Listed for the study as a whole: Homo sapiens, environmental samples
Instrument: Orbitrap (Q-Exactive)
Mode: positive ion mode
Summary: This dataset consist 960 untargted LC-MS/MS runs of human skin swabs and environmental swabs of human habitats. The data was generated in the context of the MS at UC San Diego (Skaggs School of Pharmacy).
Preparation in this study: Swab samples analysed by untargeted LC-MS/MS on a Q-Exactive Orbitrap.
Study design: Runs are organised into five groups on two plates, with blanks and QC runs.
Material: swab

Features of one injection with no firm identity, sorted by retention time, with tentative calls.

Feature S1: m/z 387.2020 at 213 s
83.0861/100 "C6H11+"; 284.2581/87; 387.2000/69 "C19H31O8+ (precursor)"; 143.0703/66 "C7H11O3+"; 175.0965/64 "C8H15O4+"; 125.0962/55 "C8H13O+"; 111.0807/54 "C7H11O+"; 213.1119/40 "C11H17O4+"; 167.0703/40 "C9H11O3+"; 97.1016/37 "C7H13+"; 189.1121/36 "C9H17O4+"; 227.1274/29 "C12H19O4+"; 137.0598/25 "C8H9O2+"; 157.0861/24 "C8H13O3+"; 191.0702/23 "C11H11O3+"; 337.1069/21; 97.0653/20 "C6H9O+"; 285.2612/20; 107.0859/20 "C8H11+"; 79.0548/18 "C6H7+"; 161.0829/15; 305.0801/15; 266.2475/14; 93.0704/14 "C7H9+"; 125.0600/14 "C7H9O2+"; 139.0754/13 "C8H11O2+"; 81.0705/12 "C6H9+"; 95.0860/12 "C7H11+"; 99.0445/12 "C5H7O2+"; 151.0389/11 "C8H7O3+"; 199.0963/11 "C10H15O4+"; 123.0807/11 "C8H11O+"; 135.0803/11 "C9H11O+"; 129.0911/10 "C7H13O2+"; 339.1214/10; 319.0965/10
Assignment: Ion formula probably C19H31O8+. A better scan would help confirm this.

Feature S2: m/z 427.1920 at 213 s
427.1930/100 "C19H32NaO9+ (precursor)"; 89.0602/53 "C4H9O2+"; 133.0860/35; 283.1755/16 "C12H27O7+"; 177.1122/13 "C8H17O4+"; 99.0444/11 "C5H7O2+"; 125.0962/9 "C8H13O+"; 87.0446/9 "C4H7O2+"; 143.1067/9 "C8H15O2+"; 107.0870/8; 127.0755/8 "C7H11O2+"; 177.0573/8; 123.0443/7 "C7H7O2+"; 109.0664/6; 267.1205/6 "C12H20NaO5+"; 123.0806/6 "C8H11O+"; 93.0703/6 "C7H9+"; 95.0496/6 "C6H7O+"; 151.0388/6 "C8H7O3+"; 95.0860/6 "C7H11+"; 139.0754/5 "C8H11O2+"; 81.0712/5; 111.0820/5; 97.1017/5 "C7H13+"; 183.0631/5 "C7H12NaO4+"; 102.0679/5; 275.1277/5 "C16H19O4+"; 183.1018/5 "C10H15O3+"; 211.0945/5 "C9H16NaO4+"; 83.0861/5 "C6H11+"; 85.0653/5 "C5H9O+"; 135.0804/5 "C9H11O+"; 149.0961/5 "C10H13O+"; 165.0910/5 "C10H13O2+"; 153.0932/4; 121.1029/4
Assignment: Ion formula probably C19H32NaO9+. Another ion of the same compound would help confirm this.

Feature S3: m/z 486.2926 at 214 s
85.0290/100 "C4H5O2+"; 145.0495/70 "C6H9O4+"; 127.0391/40 "C6H7O3+"; 97.0288/24 "C5H5O2+"; 89.0602/19 "C4H9O2+"; 163.0602/14 "C6H11O5+"; 133.0860/13; 99.0445/11 "C5H7O2+"; 109.0288/9 "C6H5O2+"; 91.0394/7 "C3H7O3+"; 125.0962/7 "C8H13O+"; 87.0446/6 "C4H7O2+"; 146.0528/6; 103.0393/5 "C4H7O3+"; 447.3463/5; 109.0652/5 "C7H9O+"; 107.0859/5 "C8H11+"; 86.0322/5; 127.0756/5 "C7H11O2+"; 196.1330/4 "C11H18NO2+"; 149.0962/4; 183.1015/4; 135.0805/4; 81.0705/3; 95.0860/3; 123.0806/3; 101.0601/3; 81.0341/3; 95.0495/3; 109.1015/3; 97.0653/3; 177.1120/3; 165.0910/3; 83.0498/3; 133.1010/3; 111.0807/3
Assignment: C21H44NO11+; most likely C21H40O11 as [M+NH4]+. No structure assigned.

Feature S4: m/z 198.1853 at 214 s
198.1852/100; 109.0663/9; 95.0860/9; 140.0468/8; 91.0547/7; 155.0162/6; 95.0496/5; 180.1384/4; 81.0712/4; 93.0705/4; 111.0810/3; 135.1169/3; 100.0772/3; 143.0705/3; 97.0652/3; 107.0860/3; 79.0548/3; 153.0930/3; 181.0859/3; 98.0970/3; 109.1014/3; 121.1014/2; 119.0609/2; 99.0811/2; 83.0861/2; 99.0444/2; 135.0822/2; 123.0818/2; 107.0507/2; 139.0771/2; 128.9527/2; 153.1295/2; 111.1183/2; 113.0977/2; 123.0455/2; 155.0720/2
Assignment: Ion formula probably C12H24NO+.

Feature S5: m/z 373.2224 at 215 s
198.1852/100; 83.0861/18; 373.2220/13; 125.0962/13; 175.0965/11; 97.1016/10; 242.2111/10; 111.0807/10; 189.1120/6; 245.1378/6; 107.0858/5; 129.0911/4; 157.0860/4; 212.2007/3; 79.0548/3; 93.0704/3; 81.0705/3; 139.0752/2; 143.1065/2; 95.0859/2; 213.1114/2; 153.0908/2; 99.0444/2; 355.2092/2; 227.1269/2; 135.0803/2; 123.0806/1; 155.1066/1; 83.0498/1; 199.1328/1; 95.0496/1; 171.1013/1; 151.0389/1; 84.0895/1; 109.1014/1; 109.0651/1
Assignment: Low-mass fragments fit 111.0807 C7H11O+, 107.0858 C8H11+, 97.1016 C7H13+, 83.0861 C6H11+. Ranked ion formulas (unconfirmed): C20H29N4O3+ 0.11. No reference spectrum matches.

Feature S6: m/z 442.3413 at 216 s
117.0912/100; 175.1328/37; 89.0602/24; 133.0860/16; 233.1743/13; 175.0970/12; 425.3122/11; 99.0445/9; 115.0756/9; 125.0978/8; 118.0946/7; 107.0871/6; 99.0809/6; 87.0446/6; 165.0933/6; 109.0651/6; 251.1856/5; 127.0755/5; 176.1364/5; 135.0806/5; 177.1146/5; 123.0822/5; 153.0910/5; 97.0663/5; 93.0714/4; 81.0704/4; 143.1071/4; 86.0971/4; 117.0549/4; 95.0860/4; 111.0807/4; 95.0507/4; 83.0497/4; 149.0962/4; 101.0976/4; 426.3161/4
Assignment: Low-mass fragments fit 117.0912 C6H13O2+, 115.0756 C6H11O2+, 109.0651 C7H9O+, 99.0809 C6H11O+, 99.0445 C5H7O2+, 89.0602 C4H9O2+, 87.0446 C4H7O2+. Commonly read as 89.0602 (polyethylene glycol unit), though other structures fit. No confident formula. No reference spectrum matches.

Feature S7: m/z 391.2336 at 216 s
149.0233/100 "C8H5O3+"; 373.2220/70 "C19H33O7+"; 83.0861/64 "C6H11+"; 125.0962/57 "C8H13O+"; 175.0965/51 "C8H15O4+"; 245.1380/44 "C12H21O5+"; 111.0807/39 "C7H11O+"; 97.1016/37 "C7H13+"; 189.1120/34 "C9H17O4+"; 217.1430/30 "C11H21O4+"; 231.1221/28 "C11H19O5+"; 213.1118/26 "C11H17O4+"; 227.1274/26 "C12H19O4+"; 355.2115/25 "C19H31O6+"; 374.2259/20; 129.0911/20 "C7H13O2+"; 203.1274/20 "C10H19O4+"; 157.0860/20 "C8H13O3+"; 107.0858/19 "C8H11+"; 93.0703/12 "C7H9+"; 139.0753/11 "C8H11O2+"; 79.0548/11 "C6H7+"; 167.0338/10 "C8H7O4+"; 143.1066/9 "C8H15O2+"; 81.0705/9 "C6H9+"; 150.0267/9; 171.1020/8 "C9H15O3+"; 357.1905/8 "C18H29O7+"; 95.0860/8 "C7H11+"; 99.0445/8 "C5H7O2+"; 123.0806/8 "C8H11O+"; 135.0804/7 "C9H11O+"; 89.0602/7 "C4H9O2+"; 356.2146/7; 109.0651/7 "C7H9O+"; 153.0909/7 "C9H13O2+"
Assignment: Ion formula probably C19H35O8+.

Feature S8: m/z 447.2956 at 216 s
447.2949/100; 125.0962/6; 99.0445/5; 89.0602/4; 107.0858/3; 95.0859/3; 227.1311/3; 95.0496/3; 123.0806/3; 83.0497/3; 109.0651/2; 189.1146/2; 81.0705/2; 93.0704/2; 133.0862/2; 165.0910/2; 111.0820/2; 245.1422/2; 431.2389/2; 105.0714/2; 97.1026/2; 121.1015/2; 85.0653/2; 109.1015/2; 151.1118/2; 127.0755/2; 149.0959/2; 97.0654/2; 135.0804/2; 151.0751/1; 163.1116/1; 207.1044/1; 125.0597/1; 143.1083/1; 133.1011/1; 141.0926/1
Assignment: Low-mass fragments fit 121.1015 C9H13+, 109.1015 C8H13+, 109.0651 C7H9O+, 107.0858 C8H11+, 99.0445 C5H7O2+, 97.0654 C6H9O+, 95.0859 C7H11+, 95.0496 C6H7O+, 93.0704 C7H9+, 89.0602 C4H9O2+, 85.0653 C5H9O+, 83.0497 C5H7O+, 81.0705 C6H9+. Commonly read as 89.0602 (polyethylene glycol unit), though other structures fit. No confident formula. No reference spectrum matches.

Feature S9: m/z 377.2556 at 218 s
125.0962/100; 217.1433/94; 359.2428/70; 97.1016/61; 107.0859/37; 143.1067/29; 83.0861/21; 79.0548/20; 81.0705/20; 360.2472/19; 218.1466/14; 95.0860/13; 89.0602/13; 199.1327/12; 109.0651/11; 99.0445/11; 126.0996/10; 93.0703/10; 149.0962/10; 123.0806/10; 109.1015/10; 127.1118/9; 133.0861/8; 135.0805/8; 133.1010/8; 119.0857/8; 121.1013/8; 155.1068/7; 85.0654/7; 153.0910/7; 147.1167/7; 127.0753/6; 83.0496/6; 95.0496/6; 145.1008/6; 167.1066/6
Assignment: Low-mass fragments fit 147.1167 C11H15+, 145.1008 C11H13+, 121.1013 C9H13+, 119.0857 C9H11+, 109.1015 C8H13+, 109.0651 C7H9O+, 107.0859 C8H11+, 99.0445 C5H7O2+, 97.1016 C7H13+, 95.0860 C7H11+, 95.0496 C6H7O+, 93.0703 C7H9+, 89.0602 C4H9O2+, 85.0654 C5H9O+, 83.0861 C6H11+, 83.0496 C5H7O+, 81.0705 C6H9+, 79.0548 C6H7+. No confident formula. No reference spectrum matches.

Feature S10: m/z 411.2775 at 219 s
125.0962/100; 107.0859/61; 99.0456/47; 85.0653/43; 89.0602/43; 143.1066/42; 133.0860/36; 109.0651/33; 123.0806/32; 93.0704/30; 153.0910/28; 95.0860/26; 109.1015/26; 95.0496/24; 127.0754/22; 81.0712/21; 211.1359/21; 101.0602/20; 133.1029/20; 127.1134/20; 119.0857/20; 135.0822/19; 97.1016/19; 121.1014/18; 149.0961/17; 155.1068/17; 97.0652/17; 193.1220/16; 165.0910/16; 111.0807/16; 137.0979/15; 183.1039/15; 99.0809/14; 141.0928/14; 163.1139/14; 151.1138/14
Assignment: Low-mass fragments fit 123.0806 C8H11O+, 121.1014 C9H13+, 119.0857 C9H11+, 111.0807 C7H11O+, 109.1015 C8H13+, 109.0651 C7H9O+, 107.0859 C8H11+, 101.0602 C5H9O2+, 99.0809 C6H11O+, 97.1016 C7H13+, 97.0652 C6H9O+, 95.0860 C7H11+, 95.0496 C6H7O+, 93.0704 C7H9+, 89.0602 C4H9O2+, 85.0653 C5H9O+. Commonly read as 89.0602 (polyethylene glycol unit), though other structures fit. No confident formula. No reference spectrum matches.

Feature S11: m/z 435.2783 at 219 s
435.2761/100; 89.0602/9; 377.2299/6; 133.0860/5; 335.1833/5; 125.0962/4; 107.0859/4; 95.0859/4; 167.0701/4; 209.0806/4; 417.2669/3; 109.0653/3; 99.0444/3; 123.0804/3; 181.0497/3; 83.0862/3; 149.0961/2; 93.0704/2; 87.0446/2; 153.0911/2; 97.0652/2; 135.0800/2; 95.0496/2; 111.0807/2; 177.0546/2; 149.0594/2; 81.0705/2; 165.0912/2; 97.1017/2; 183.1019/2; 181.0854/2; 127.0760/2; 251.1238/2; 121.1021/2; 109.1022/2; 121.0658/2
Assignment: Low-mass fragments fit 127.0760 C7H11O2+, 121.1021 C9H13+, 121.0658 C8H9O+, 111.0807 C7H11O+, 109.1022 C8H13+, 109.0653 C7H9O+, 107.0859 C8H11+, 99.0444 C5H7O2+, 97.1017 C7H13+, 97.0652 C6H9O+, 95.0859 C7H11+, 95.0496 C6H7O+, 93.0704 C7H9+, 89.0602 C4H9O2+, 87.0446 C4H7O2+, 83.0862 C6H11+, 81.0705 C6H9+. Commonly read as 89.0602 (polyethylene glycol unit), though other structures fit. No confident formula. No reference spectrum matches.

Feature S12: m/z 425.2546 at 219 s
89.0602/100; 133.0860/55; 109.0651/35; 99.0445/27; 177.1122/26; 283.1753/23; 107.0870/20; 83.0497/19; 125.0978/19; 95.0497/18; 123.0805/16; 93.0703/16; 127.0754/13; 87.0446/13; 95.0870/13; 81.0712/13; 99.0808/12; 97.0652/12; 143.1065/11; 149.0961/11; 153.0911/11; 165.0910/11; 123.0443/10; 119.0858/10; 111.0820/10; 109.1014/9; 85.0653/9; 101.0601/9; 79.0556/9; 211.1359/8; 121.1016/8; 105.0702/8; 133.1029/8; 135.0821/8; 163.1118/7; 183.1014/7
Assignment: Low-mass fragments fit 123.0443 C7H7O2+, 121.1016 C9H13+, 119.0858 C9H11+, 109.1014 C8H13+, 109.0651 C7H9O+, 105.0702 C8H9+, 101.0601 C5H9O2+, 99.0808 C6H11O+, 99.0445 C5H7O2+, 97.0652 C6H9O+, 95.0497 C6H7O+, 93.0703 C7H9+, 89.0602 C4H9O2+, 87.0446 C4H7O2+, 85.0653 C5H9O+, 83.0497 C5H7O+. Commonly read as 89.0602 (polyethylene glycol unit), though other structures fit. Ranked ion formulas (unconfirmed): C23H37O7+ 0.20. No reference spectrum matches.

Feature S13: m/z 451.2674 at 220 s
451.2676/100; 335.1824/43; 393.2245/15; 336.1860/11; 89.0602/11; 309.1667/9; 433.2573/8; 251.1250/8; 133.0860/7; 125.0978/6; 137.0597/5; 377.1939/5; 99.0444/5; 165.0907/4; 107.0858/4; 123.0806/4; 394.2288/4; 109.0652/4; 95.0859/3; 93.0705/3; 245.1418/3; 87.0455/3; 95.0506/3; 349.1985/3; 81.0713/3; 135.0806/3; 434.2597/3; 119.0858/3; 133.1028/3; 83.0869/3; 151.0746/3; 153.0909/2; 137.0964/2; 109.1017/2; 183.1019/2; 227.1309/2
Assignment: Precursor loses H2O to 433.2573. Low-mass fragments fit 137.0964 C9H13O+, 123.0806 C8H11O+, 119.0858 C9H11+, 109.1017 C8H13+, 109.0652 C7H9O+, 107.0858 C8H11+, 99.0444 C5H7O2+, 95.0859 C7H11+, 93.0705 C7H9+, 89.0602 C4H9O2+. Commonly read as 89.0602 (polyethylene glycol unit), though other structures fit. Ranked ion formulas (unconfirmed): C23H40NaO7+ 0.30. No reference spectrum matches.

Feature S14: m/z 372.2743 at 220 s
309.2053/100 "C18H29O4+"; 212.2007/69 "C13H26NO+"; 223.1325/66; 99.0444/53 "C5H7O2+"; 291.1949/52 "C18H27O3+"; 125.0962/48 "C8H13O+"; 205.1254/36; 83.0860/30 "C6H11+"; 310.2092/26; 93.0703/25 "C7H9+"; 109.0650/24 "C7H9O+"; 127.1117/24 "C8H15O+"; 107.0871/24; 111.0808/23 "C7H11O+"; 95.0860/22 "C7H11+"; 155.1065/21 "C9H15O2+"; 97.1026/21; 372.2768/20 "C20H38NO5+ (precursor)"; 123.0806/19 "C8H11O+"; 109.1015/18 "C8H13+"; 81.0705/17 "C6H9+"; 149.0980/16; 121.1028/15; 95.0506/15; 135.0821/15; 189.1143/15 "C12H15NO+•"; 167.1089/15; 137.0978/15; 133.1028/15; 119.0871/14; 165.0913/14 "C10H13O2+"; 139.0752/14 "C8H11O2+"; 137.0598/14 "C8H9O2+"; 97.0654/14 "C6H9O+"; 211.1325/14 "C12H19O3+"; 273.1892/14
Assignment: Ion formula probably C20H38NO5+. A better scan would help confirm this.

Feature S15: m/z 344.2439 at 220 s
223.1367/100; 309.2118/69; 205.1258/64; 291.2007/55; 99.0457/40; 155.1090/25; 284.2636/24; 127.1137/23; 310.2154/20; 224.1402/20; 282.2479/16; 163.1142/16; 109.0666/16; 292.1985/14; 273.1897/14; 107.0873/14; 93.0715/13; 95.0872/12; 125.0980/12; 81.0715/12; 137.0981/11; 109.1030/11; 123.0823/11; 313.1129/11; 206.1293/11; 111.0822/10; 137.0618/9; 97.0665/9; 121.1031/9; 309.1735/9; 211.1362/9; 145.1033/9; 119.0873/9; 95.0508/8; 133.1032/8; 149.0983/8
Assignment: Ion formula probably C18H34NO5+. A better scan would help confirm this. Much of the strong signal is not assigned to this ion.

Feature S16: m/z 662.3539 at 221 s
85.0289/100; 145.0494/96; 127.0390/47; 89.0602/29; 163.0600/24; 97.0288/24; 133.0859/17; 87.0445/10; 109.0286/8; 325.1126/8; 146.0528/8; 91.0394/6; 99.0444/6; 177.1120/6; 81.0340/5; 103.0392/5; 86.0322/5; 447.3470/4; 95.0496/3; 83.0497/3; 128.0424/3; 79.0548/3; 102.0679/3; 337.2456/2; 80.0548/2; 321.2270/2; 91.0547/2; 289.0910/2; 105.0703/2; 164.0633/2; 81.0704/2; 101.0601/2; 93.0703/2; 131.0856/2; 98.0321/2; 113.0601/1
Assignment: Ranked ion formulas (unconfirmed): C35H52NO11+ 0.57. The first would be C35H48O11 as [M+NH4]+. If C35H52NO11+: fragment formulas: 447.3470 C28H47O4+, 325.1126 C12H21O10+, 177.1120 C8H17O4+, 163.0600 C6H11O5+, 145.0494 C6H9O4+, 127.0390 C6H7O3+, 109.0286 C6H5O2+, 103.0392 C4H7O3+, 99.0444 C5H7O2+, 97.0288 C5H5O2+, 91.0394 C3H7O3+, 89.0602 C4H9O2+, 87.0445 C4H7O2+, 85.0289 C4H5O2+, 81.0340 C5H5O+. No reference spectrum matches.
